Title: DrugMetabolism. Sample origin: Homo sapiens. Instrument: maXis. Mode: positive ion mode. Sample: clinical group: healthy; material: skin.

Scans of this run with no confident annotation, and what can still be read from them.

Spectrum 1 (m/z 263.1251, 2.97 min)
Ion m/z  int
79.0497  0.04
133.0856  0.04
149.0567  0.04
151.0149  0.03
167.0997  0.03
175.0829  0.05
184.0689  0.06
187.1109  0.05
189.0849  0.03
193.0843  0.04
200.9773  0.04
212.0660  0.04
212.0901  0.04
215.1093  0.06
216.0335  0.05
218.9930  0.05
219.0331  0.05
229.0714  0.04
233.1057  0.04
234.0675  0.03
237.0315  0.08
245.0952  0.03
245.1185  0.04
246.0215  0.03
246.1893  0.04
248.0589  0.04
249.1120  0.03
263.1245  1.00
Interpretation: Ion formula probably C13H20NaO4+. This ion alone may not settle the call.

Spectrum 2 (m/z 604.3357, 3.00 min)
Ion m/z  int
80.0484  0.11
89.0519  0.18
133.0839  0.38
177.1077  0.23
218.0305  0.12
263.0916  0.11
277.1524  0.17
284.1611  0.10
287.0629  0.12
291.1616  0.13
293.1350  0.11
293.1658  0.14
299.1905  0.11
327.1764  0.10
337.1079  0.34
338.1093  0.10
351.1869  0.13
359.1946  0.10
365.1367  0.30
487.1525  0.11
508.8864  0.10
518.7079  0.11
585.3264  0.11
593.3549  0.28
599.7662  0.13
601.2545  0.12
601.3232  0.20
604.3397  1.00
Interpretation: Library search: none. No confident formula.

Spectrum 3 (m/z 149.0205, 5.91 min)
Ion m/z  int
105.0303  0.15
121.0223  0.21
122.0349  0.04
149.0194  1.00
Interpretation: Ion formula probably C6H6NaO3+.
